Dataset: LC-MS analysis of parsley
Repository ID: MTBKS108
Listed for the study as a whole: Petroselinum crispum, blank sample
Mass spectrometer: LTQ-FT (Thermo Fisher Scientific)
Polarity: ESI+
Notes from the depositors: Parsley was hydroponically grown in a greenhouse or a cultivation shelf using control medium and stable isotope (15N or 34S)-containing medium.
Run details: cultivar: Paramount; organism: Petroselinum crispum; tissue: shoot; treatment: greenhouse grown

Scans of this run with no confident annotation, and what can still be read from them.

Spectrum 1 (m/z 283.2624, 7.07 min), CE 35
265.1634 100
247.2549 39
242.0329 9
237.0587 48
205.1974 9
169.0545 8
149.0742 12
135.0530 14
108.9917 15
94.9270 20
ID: No formula scored well. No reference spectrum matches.

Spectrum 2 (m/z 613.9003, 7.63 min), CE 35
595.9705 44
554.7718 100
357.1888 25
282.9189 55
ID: Reads as inorganic or metal-containing ion. The spectrum may be mixed.

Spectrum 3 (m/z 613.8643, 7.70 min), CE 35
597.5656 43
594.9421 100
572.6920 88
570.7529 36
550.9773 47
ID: Reads as inorganic or metal-containing ion. The spectrum may be mixed.

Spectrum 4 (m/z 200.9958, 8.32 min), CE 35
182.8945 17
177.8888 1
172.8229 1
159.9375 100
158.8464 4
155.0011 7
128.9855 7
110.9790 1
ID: Reads as inorganic or metal-containing ion.

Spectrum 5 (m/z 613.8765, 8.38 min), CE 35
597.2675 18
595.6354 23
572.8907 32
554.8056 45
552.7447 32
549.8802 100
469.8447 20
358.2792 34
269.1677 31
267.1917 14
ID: Reads as inorganic or metal-containing ion. The spectrum may be mixed.

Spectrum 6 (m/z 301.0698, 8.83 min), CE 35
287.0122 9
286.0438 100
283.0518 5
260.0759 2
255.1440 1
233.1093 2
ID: Ion formula probably C16H13O6+. Some main peaks are unassigned, so the spectrum may be mixed.

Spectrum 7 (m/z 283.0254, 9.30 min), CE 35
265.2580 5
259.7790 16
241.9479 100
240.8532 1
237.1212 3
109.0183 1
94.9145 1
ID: Reads as inorganic or metal-containing ion. The spectrum may be mixed.

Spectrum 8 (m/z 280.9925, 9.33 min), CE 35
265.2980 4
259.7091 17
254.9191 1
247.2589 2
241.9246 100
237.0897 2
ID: Reads as inorganic or metal-containing ion.

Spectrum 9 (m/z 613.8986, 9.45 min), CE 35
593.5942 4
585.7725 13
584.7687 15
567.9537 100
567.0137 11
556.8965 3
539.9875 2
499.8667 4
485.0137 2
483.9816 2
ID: Reads as inorganic or metal-containing ion.

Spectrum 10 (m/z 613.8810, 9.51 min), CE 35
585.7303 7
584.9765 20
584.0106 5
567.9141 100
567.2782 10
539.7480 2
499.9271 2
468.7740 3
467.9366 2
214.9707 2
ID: Reads as inorganic or metal-containing ion. The spectrum may be mixed.

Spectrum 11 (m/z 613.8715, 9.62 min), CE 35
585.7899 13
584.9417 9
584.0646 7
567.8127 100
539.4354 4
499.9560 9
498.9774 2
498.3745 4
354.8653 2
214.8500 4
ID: Reads as inorganic or metal-containing ion. The spectrum may be mixed.

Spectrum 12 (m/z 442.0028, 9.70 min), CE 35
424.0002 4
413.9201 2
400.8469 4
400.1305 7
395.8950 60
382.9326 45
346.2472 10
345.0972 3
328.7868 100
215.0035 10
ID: Reads as inorganic or metal-containing ion. The spectrum may be mixed.

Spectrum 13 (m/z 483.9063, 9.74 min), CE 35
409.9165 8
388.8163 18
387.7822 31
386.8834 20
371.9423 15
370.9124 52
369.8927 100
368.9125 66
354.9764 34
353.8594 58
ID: Reads as inorganic or metal-containing ion. The spectrum may be mixed.

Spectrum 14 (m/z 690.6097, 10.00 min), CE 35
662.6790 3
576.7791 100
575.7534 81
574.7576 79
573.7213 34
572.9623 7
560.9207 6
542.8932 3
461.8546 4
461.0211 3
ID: Reads as inorganic or metal-containing ion. The spectrum may be mixed.

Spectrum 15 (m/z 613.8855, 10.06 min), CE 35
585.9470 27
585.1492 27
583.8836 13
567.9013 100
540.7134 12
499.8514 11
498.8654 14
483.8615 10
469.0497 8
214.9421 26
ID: Reads as inorganic or metal-containing ion. The spectrum may be mixed.

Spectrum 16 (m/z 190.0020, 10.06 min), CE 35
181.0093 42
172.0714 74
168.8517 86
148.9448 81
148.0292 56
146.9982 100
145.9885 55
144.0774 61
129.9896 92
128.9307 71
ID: No formula scored well. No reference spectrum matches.

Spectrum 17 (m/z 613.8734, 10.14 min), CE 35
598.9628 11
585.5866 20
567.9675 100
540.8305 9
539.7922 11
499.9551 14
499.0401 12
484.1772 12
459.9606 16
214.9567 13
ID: Reads as inorganic or metal-containing ion. The spectrum may be mixed.

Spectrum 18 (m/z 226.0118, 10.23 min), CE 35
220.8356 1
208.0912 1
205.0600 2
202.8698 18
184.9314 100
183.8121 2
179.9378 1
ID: Reads as inorganic or metal-containing ion. The spectrum may be mixed.

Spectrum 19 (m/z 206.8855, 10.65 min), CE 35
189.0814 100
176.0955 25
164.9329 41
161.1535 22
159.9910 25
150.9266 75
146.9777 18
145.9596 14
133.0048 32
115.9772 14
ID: No formula scored well. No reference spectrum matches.

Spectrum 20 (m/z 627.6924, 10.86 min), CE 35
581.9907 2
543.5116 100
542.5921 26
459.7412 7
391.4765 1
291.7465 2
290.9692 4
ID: Reads as inorganic or metal-containing ion.

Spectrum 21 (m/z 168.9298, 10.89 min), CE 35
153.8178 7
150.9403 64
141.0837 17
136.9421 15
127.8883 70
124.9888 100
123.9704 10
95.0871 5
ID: Reads as inorganic or metal-containing ion. The spectrum may be mixed.

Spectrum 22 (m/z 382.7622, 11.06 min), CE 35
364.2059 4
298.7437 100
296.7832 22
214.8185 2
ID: Reads as inorganic or metal-containing ion.

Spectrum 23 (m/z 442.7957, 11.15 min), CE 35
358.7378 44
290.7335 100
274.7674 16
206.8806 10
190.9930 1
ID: Reads as inorganic or metal-containing ion.

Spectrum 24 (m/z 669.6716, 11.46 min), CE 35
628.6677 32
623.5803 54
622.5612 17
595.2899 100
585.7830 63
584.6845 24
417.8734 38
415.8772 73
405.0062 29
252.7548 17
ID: Reads as inorganic or metal-containing ion.

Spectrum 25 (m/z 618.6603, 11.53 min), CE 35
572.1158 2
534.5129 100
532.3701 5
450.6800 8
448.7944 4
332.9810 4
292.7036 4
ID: Reads as inorganic or metal-containing ion.

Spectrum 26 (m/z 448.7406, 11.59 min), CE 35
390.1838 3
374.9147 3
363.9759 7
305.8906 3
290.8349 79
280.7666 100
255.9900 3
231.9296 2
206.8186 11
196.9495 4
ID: Reads as inorganic or metal-containing ion.

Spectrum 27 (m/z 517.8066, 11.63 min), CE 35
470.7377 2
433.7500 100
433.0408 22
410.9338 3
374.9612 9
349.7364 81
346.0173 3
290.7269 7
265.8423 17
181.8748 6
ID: Reads as inorganic or metal-containing ion. The spectrum may be mixed.

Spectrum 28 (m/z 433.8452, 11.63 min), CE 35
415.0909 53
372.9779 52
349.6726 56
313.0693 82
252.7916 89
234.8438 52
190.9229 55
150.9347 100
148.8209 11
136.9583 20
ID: Reads as inorganic or metal-containing ion.

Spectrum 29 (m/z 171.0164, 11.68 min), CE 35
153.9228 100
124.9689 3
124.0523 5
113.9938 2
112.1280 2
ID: Reads as inorganic or metal-containing ion. The spectrum may be mixed.

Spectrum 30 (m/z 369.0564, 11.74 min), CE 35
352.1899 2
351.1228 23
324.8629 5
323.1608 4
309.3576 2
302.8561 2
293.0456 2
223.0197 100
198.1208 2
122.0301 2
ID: Ranked ion formulas (unconfirmed): C14H13N2O10+, score 0.21. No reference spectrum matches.

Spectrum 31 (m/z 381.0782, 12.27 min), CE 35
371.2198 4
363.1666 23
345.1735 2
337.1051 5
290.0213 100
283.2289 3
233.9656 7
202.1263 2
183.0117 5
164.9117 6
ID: Ranked ion formulas (unconfirmed): C13H21N2O7S2+, score 0.14. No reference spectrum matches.

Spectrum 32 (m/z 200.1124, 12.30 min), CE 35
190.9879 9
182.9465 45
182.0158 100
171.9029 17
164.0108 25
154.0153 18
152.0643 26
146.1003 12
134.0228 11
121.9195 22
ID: Ion formula probably C6H18NO6+. Another ion of the same compound would help confirm this. Some main peaks are unassigned, so the spectrum may be mixed.

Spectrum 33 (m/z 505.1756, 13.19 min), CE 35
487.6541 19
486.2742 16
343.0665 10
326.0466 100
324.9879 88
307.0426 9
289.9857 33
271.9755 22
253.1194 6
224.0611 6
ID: Ranked ion formulas (unconfirmed): C26H28F3N2O3S+, score 0.58. Assuming C26H28F3N2O3S+: fragment formulas: 326.0466 C15H11F3NO2S+, 324.9879 C13H4F3N2O3S+, 307.0426 C18H11O3S+, 253.1194 C15H16F3+. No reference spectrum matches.

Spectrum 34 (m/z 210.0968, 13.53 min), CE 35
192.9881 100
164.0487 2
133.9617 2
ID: Ion formula probably C7H16NO6+. Another ion of the same compound would help confirm this. Some main peaks are unassigned, so the spectrum may be mixed.
